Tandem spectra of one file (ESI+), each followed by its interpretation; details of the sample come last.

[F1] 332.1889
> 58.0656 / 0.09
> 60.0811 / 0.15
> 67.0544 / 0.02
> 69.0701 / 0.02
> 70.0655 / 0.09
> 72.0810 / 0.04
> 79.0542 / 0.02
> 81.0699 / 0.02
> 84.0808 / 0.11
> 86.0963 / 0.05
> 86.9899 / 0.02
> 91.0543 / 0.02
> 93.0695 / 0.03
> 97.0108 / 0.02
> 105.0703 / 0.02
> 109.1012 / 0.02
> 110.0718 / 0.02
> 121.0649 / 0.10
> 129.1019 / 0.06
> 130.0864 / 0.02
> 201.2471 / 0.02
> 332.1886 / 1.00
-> By mass alone: 121.0649 C8H9O+, 84.0808 C5H10N+, 60.0811 C3H10N+. Ranked ion formulas (unconfirmed): C16H30NO4S+ 0.74. The first would be C16H29NO4S as [M+H]+. RT 3.1 min.

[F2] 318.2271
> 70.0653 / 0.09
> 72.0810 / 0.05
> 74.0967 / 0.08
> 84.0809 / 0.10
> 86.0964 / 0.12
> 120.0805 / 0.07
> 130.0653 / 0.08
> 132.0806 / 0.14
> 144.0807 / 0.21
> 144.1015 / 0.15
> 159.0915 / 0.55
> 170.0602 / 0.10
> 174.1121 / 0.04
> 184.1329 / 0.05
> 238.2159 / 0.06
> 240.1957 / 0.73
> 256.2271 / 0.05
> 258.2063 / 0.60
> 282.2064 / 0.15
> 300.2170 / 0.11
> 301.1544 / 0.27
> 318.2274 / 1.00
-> Neutral losses: H2O to 300.2170, 2 H2O to 282.2064, C2H4O2 to 258.2063. Tentative composition C16H32NO5+. RT 3.0 min.

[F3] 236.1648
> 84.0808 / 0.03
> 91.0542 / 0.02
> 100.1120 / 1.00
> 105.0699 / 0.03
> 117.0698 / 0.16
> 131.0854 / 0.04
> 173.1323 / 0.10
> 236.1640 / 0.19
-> Tentative composition C14H22NO2+. RT 3.1 min.

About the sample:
Source given for the study: environmental samples
MS platform: Q Exactive
Study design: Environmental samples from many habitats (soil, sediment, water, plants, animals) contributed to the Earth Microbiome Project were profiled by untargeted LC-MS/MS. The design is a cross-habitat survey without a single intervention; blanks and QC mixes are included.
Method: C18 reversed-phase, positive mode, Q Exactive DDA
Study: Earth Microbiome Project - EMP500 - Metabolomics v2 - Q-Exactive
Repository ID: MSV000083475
